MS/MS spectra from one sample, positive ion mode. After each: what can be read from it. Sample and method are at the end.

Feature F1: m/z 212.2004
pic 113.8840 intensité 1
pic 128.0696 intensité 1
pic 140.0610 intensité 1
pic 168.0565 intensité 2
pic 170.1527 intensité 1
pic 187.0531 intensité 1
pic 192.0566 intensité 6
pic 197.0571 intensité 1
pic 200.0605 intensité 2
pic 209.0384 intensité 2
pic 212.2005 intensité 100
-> Best ion formula, uncertain: C13H26NO+. A better scan would help confirm this. Retention 8.2 min.

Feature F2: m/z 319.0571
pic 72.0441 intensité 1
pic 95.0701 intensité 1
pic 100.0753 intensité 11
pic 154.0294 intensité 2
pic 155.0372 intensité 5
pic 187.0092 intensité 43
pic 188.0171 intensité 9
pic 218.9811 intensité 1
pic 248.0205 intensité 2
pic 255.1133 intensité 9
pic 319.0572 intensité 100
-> C10H20N2NaO2S3+; most likely C10H20N2O2S3 as [M+Na]+. No structure assigned. Confidence 0.80. Retention 8.2 min.
Possible structures for C10H20N2O2S3 [M+Na]+ (probability): CCN(CC)C(=O)SSSC(=O)N(CC)CC (in silico): 0.20 | other: 0.80
Peak formulas, by exact mass: 319.0572 C10H20N2NaO2S3+ precursor | 255.1133 C10H20N2NaO2S+ loss of S2 | 248.0205 C7H15NNaOS3+ loss of C3H5NO | 188.0171 C5H11NNaOS2+ | 154.0294 C5H9NNaOS+ | 100.0753 C5H10NO+

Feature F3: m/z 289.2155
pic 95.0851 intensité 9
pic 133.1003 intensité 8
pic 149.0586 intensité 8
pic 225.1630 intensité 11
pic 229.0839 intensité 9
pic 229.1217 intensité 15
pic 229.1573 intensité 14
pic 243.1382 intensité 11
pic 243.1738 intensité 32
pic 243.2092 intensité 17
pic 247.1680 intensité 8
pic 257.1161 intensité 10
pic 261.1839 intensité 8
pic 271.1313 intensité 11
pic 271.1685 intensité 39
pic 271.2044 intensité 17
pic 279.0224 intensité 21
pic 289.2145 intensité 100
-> Best ion formula, uncertain: C19H29O2+. Confidence 0.81. Retention 8.3 min.
Peak formulas, by exact mass: 289.2145 C19H29O2+ precursor | 271.2044 C19H27O+ loss of H2O | 261.1839 C17H25O2+ loss of C2H4 | 247.1680 C16H23O2+ loss of C3H6 | 243.2092 C18H27+ loss of CH2O2 | 243.1738 C17H23O+ loss of C2H6O | 229.1573 C16H21O+ loss of C3H8O | 225.1630 C17H21+ loss of C2H8O2 | 149.0586 C9H9O2+ | 133.1003 C10H13+ | 95.0851 C7H11+

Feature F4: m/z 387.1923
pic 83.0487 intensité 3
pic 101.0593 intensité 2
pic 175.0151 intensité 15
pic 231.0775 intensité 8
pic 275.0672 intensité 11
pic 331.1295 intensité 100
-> Best ion formula, uncertain: C21H32KO4+. Another ion of the same compound would help confirm this. Confidence 0.69. Retention 8.4 min.
Peak formulas, by exact mass: 331.1295 C17H24KO4+ loss of C4H8 | 275.0672 C13H16KO4+ | 231.0775 C12H16KO2+ | 175.0151 C8H8KO2+

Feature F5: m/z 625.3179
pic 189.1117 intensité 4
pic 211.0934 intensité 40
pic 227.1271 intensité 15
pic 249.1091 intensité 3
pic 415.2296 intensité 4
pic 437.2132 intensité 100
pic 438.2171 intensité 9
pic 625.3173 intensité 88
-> Best ion formula, uncertain: C30H50NaO12+. Retention 8.5 min.
Peak formulas, by exact mass: 625.3173 C30H50NaO12+ precursor | 437.2132 C21H34NaO8+ | 415.2296 C19H36NaO8+ | 227.1271 C12H19O4+ | 211.0934 C9H16NaO4+

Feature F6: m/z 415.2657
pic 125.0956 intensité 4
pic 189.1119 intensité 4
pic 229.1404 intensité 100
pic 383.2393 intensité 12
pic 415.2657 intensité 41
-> Precursor loses CH4O to 383.2393. Ranked ion formulas (unconfirmed): C20H40NaO7+, score 0.67. Top candidate: [M+Na]+ of C20H40O7. If C20H40NaO7+: peaks explained: 383.2393 C19H36NaO6+, 229.1404 C10H22NaO4+. Retention 8.5 min.

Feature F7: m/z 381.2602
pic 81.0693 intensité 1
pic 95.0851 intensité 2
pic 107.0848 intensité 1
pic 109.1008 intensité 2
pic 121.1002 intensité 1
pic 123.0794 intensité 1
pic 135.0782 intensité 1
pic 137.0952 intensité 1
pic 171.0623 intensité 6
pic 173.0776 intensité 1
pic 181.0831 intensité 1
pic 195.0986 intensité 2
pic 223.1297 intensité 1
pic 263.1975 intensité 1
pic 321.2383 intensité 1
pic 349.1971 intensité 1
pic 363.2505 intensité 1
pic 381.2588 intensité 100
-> Best ion formula, uncertain: C20H38NaO5+. Confidence 0.71. Retention 8.7 min.
Peak formulas, by exact mass: 381.2588 C20H38NaO5+ precursor | 363.2505 C20H36NaO4+ loss of H2O | 321.2383 C18H34NaO3+ loss of C2H4O2 | 263.1975 C15H28NaO2+ | 223.1297 C11H20NaO3+ | 195.0986 C9H16NaO3+ | 181.0831 C8H14NaO3+ | 173.0776 C6H14NaO4+ | 171.0623 C6H12NaO4+ | 137.0952 C9H13O+ | 135.0782 C7H12NaO+ | 123.0794 C8H11O+ | 121.1002 C9H13+ | 109.1008 C8H13+ | 107.0848 C8H11+ | 95.0851 C7H11+ | 81.0693 C6H9+

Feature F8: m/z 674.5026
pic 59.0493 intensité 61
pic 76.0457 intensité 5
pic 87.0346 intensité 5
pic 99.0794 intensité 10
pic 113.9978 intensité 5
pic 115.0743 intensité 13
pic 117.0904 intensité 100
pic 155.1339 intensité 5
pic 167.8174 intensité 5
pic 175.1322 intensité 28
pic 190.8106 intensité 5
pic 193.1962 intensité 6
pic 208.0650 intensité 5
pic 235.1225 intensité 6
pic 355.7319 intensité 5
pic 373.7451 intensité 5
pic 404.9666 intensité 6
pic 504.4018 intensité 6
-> [M+NH4]+ of C33H68O12, probably PPG (11), CC(O)COC(C)COC(C)COC(C)COC(C)COC(C)COC(C)COC(C)COC(C)COC(C)COC(C)CO. Class: Organooxygen compounds. A better scan would help confirm this. Confidence 0.73. Retention 8.7 min.
Possible structures for C33H68O12 [M+NH4]+ (probability): PPG (11), CC(O)COC(C)COC(C)COC(C)COC(C)COC(C)COC(C)COC(C)COC(C)COC(C)COC(C)CO: 0.73 | other: 0.27
Peak formulas, by exact mass: 175.1322 C9H19O3+ | 117.0904 C6H13O2+ | 115.0743 C6H11O2+ | 99.0794 C6H11O+ | 59.0493 C3H7O+

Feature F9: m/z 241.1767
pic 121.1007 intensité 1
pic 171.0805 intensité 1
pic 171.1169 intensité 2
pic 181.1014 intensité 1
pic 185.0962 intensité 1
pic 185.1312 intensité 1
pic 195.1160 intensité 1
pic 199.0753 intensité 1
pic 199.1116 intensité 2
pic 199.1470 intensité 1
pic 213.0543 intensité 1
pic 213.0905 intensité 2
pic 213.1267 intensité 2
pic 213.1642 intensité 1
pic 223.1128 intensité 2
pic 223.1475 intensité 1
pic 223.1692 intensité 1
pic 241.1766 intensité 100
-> The ion is C12H26NaO3+. Another ion of the same compound would help confirm this. Retention 8.9 min.

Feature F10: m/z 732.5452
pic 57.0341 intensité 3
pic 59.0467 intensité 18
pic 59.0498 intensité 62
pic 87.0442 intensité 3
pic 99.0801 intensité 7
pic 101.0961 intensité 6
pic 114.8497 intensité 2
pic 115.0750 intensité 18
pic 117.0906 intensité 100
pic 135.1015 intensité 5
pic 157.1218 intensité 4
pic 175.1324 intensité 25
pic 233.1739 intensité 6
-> [M+NH4]+ of C36H74O13, probably PPG (12), CC(O)COC(C)COC(C)COC(C)COC(C)COC(C)COC(C)COC(C)COC(C)COC(C)COC(C)COC(C)CO. Class: Organooxygen compounds. Confidence 0.88. Retention 9.1 min.
Possible structures for C36H74O13 [M+NH4]+ (probability): PPG (12), CC(O)COC(C)COC(C)COC(C)COC(C)COC(C)COC(C)COC(C)COC(C)COC(C)COC(C)COC(C)CO: 0.88 | other: 0.12
Peak formulas, by exact mass: 233.1739 C12H25O4+ | 175.1324 C9H19O3+ | 135.1015 C6H15O3+ | 117.0906 C6H13O2+ | 115.0750 C6H11O2+ | 101.0961 C6H13O+ | 99.0801 C6H11O+ | 59.0498 C3H7O+

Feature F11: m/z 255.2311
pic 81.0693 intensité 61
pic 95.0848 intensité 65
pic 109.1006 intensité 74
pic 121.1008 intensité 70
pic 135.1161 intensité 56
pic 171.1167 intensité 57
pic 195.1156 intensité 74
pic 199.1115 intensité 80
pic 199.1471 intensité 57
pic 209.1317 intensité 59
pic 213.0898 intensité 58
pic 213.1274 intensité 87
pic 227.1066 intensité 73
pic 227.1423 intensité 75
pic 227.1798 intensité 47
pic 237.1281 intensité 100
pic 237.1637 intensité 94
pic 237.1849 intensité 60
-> Best ion formula, uncertain: C16H31O2+. Retention 9.2 min.

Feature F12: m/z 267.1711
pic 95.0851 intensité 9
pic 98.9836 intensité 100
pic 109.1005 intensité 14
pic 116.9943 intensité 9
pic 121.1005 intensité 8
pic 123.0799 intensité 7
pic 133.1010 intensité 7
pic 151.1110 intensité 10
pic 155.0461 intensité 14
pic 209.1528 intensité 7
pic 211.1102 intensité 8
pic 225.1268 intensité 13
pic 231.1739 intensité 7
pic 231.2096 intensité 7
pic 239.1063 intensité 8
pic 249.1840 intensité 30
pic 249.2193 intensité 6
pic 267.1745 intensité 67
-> By mass alone: 151.1110 C10H15O+, 133.1010 C10H13+, 123.0799 C8H11O+, 121.1005 C9H13+, 109.1005 C8H13+, 95.0851 C7H11+. Retention 9.3 min.

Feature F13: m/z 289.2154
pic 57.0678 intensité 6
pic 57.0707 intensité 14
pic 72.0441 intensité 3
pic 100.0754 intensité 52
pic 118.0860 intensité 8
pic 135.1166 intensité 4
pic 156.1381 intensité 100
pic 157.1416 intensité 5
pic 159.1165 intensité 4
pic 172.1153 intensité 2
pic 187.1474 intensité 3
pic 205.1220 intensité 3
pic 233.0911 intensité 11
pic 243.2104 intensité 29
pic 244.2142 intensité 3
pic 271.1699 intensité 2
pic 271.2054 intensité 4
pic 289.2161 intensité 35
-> C19H29O2+; most likely C19H28O2 as [M+H]+. No structure assigned. Some main peaks are unassigned, so the spectrum may be mixed. Retention 9.3 min.

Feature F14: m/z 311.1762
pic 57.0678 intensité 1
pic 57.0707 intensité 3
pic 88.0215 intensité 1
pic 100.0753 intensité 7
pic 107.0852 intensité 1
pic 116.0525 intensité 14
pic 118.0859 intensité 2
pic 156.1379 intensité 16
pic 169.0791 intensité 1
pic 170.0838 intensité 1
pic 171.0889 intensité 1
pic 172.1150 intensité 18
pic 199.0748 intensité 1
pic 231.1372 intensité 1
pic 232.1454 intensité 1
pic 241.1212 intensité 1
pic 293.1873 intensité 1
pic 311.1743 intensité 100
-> By mass alone: 156.1379 C9H18NO+, 118.0859 C5H12NO2+, 100.0753 C5H10NO+. Retention 9.3 min.

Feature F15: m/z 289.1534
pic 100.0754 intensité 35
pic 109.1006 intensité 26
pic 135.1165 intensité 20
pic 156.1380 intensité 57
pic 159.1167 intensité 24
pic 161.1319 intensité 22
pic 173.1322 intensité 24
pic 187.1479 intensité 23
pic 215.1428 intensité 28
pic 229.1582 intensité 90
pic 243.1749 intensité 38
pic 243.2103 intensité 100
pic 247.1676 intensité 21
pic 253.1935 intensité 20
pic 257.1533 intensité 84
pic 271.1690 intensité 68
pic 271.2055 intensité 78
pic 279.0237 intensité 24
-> Best ion formula, uncertain: C12H27NaO4P+. A better scan would help confirm this. Retention 9.3 min.

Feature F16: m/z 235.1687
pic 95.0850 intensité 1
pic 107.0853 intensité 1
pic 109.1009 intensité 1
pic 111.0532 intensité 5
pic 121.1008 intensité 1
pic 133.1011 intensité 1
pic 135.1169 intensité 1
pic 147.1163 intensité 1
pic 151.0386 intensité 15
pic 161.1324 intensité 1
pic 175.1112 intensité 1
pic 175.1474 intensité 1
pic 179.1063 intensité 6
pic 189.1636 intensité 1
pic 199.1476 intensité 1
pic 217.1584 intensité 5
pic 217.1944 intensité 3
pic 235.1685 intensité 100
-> C15H23O2+; most likely C15H22O2 as [M+H]+. No structure assigned. Retention 9.4 min.

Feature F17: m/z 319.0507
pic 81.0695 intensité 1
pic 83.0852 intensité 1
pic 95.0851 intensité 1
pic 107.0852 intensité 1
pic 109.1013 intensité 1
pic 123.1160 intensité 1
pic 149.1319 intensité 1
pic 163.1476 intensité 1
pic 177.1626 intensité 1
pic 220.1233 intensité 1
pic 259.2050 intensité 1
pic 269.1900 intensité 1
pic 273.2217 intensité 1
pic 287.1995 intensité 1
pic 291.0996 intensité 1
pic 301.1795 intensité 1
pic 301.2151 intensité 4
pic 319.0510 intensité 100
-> By mass alone: 109.1013 C8H13+, 107.0852 C8H11+, 95.0851 C7H11+, 83.0852 C6H11+, 81.0695 C6H9+. Retention 9.4 min.

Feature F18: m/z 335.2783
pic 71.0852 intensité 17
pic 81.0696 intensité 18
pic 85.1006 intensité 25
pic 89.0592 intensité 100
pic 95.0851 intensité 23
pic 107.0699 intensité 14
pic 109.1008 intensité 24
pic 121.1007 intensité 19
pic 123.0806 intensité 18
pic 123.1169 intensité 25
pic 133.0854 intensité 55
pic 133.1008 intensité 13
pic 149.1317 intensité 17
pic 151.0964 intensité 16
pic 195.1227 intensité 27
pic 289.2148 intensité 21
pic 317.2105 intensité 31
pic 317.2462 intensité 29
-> Best ion formula, uncertain: C18H39O5+. Confidence 0.77. Retention 9.5 min.
Peak formulas, by exact mass: 195.1227 C8H19O5+ | 151.0964 C6H15O4+ | 149.1317 C11H17+ | 133.1008 C10H13+ | 123.1169 C9H15+ | 123.0806 C8H11O+ | 121.1007 C9H13+ | 109.1008 C8H13+ | 107.0699 C4H11O3+ | 95.0851 C7H11+ | 85.1006 C6H13+ | 81.0696 C6H9+ | 71.0852 C5H11+

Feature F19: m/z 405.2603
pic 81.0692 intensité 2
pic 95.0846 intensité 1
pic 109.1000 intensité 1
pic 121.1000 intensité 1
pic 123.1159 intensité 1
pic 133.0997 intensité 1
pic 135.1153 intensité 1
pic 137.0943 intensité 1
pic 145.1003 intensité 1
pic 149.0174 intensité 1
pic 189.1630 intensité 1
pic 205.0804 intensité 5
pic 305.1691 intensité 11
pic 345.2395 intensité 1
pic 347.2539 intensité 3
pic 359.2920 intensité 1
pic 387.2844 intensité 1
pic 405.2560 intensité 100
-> Precursor loses C2H4O2 to 345.2395. By mass alone: 145.1003 C11H13+, 81.0692 C6H9+. Retention 9.6 min.

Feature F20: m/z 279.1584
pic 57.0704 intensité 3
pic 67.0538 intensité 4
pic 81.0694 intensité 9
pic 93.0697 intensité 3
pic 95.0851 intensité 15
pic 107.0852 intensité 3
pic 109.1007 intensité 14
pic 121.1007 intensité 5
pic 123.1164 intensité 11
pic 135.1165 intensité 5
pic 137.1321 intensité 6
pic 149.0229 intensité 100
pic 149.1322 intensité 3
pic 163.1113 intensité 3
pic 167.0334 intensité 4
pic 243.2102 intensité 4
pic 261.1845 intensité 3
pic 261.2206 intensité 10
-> C16H23O4+; most likely C16H22O4 as [M+H]+. No structure assigned. Class: Benzene and substituted derivatives. Confidence 0.90. Retention 9.7 min.
Possible structures for C16H22O4 [M+H]+ (probability): Dibutyl phthalate, CCCCOC(=O)c1ccccc1C(=O)OCCCC: 0.30 | Diisobutyl phthalate, CC(C)COC(=O)c1ccccc1C(=O)OCC(C)C: 0.07 | MEHP, CCCCC(CC)COC(=O)c1ccccc1C(=O)O: 0.05 | other: 0.58
Peak formulas, by exact mass: 149.0229 C8H5O3+ | 137.1321 C10H17+ | 135.1165 C10H15+ | 123.1164 C9H15+ | 121.1007 C9H13+ | 109.1007 C8H13+ | 95.0851 C7H11+ | 81.0694 C6H9+

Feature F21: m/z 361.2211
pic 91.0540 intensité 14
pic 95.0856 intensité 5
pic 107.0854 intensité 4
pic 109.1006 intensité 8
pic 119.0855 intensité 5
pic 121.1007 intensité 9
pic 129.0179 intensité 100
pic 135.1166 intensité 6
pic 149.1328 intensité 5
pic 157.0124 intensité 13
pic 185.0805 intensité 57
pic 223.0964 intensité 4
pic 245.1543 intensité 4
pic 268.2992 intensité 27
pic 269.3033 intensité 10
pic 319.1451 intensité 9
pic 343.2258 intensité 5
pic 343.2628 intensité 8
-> C18H33O7+; most likely C18H32O7 as [M+H]+. No structure assigned. Confidence 0.71. Retention 9.7 min.
Possible structures for C18H32O7 [M+H]+ (probability): Tributyl citrate, CCCCOC(=O)CC(O)(CC(=O)OCCCC)C(=O)OCCCC: 0.22 | tris(2-methylpropyl) 2-hydroxypropane-1,2,3-tricarboxylate, CC(C)COC(=O)CC(O)(CC(=O)OCC(C)C)C(=O)OCC(C)C: 0.05 | 2-(2-dodecoxy-2-oxoethyl)-2-hydroxybutanedioic acid, CCCCCCCCCCCCOC(=O)CC(O)(CC(=O)O)C(=O)O: 0.04 | other: 0.69
Peak formulas, by exact mass: 185.0805 C9H13O4+ | 157.0124 C6H5O5+ | 149.1328 C11H17+ | 135.1166 C10H15+ | 129.0179 C5H5O4+ | 121.1007 C9H13+ | 119.0855 C9H11+ | 109.1006 C8H13+ | 95.0856 C7H11+ | 91.0540 C7H7+

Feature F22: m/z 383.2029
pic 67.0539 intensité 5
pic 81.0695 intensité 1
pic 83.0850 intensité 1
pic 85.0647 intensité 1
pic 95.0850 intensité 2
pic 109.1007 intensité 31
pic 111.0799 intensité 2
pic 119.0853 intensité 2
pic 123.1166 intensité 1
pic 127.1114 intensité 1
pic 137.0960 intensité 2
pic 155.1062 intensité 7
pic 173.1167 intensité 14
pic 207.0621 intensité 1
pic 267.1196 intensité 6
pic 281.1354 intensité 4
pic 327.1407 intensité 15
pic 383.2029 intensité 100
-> [M+Na]+ of C18H32O7, probably Tributyl citrate, CCCCOC(=O)CC(O)(CC(=O)OCCCC)C(=O)OCCCC. Class: Carboxylic acids and derivatives. Confidence 0.72. Retention 9.7 min.
Possible structures for C18H32O7 [M+Na]+ (probability): Tributyl citrate, CCCCOC(=O)CC(O)(CC(=O)OCCCC)C(=O)OCCCC: 0.72 | tris(2-methylpropyl) 2-hydroxypropane-1,2,3-tricarboxylate, CC(C)COC(=O)CC(O)(CC(=O)OCC(C)C)C(=O)OCC(C)C: 0.06 | other: 0.22
Peak formulas, by exact mass: 383.2029 C18H32NaO7+ precursor | 327.1407 C14H24NaO7+ loss of C4H8 | 281.1354 C13H22NaO5+ | 267.1196 C12H20NaO5+ | 173.1167 C9H17O3+ | 155.1062 C9H15O2+ | 137.0960 C9H13O+ | 119.0853 C9H11+ | 111.0799 C7H11O+ | 109.1007 C8H13+ | 95.0850 C7H11+ | 67.0539 C5H7+

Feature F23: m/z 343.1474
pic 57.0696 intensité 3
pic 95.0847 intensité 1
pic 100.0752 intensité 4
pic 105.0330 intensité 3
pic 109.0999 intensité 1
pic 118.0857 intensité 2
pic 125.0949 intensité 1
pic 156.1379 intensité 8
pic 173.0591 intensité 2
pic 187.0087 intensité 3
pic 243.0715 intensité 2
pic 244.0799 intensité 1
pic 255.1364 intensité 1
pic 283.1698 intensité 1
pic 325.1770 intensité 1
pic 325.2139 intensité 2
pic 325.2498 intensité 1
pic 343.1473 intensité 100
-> By mass alone: 156.1379 C9H18NO+, 118.0857 C5H12NO2+, 100.0752 C5H10NO+, 57.0696 C4H9+. Retention 9.8 min.

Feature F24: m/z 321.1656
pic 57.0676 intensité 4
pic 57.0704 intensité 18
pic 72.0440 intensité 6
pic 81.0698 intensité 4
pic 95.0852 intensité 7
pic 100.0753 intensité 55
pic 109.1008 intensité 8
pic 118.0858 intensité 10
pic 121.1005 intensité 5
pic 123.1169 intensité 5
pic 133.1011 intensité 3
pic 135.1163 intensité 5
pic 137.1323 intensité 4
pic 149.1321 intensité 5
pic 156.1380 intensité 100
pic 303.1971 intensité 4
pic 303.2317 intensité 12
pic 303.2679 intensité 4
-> Best ion formula, uncertain: C16H26NaO5+. This spectrum alone may not be enough to confirm it. Some main peaks are unassigned, so the spectrum may be mixed. Retention 9.8 min.

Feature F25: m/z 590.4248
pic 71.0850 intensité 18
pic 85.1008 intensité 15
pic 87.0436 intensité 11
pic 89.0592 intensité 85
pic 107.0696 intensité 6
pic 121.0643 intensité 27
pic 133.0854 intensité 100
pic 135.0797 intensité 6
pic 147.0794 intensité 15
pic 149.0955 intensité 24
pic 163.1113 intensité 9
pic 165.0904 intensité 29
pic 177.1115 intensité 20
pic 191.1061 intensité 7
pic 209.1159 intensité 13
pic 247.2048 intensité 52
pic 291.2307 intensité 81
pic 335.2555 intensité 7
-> [M+NH4]+ of C31H56O9; a weak lead is CCCCCCCCCc1ccc(OCCOCCOCCOCCOCCOCCOCCOCCO)cc1 or something close to it. Class: Phenol ethers. Confidence 0.52. Retention 9.9 min.
Possible structures for C31H56O9 [M+NH4]+ (probability): CCCCCCCCCc1ccc(OCCOCCOCCOCCOCCOCCOCCOCCO)cc1: 0.30 | CCCCCCC(C)(C)c1ccc(OCCOCCOCCOCCOCCOCCOCCOCCO)cc1: 0.20 | other: 0.50
Peak formulas, by exact mass: 291.2307 C19H31O2+ | 247.2048 C17H27O+ | 209.1159 C12H17O3+ | 191.1061 C12H15O2+ | 165.0904 C10H13O2+ | 163.1113 C11H15O+ | 149.0955 C10H13O+ | 147.0794 C10H11O+ | 135.0797 C9H11O+ | 121.0643 C8H9O+ | 107.0696 C4H11O3+ | 87.0436 C4H7O2+ | 85.1008 C6H13+ | 71.0850 C5H11+

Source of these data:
Source given for the study: environmental samples
Acquired on: LTQ Orbitrap Elite
Method: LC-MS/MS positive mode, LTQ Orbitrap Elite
Material: aerosol
Setting: coastal air
Latitude and longitude as deposited: 32.63 N, 117.14 W
Data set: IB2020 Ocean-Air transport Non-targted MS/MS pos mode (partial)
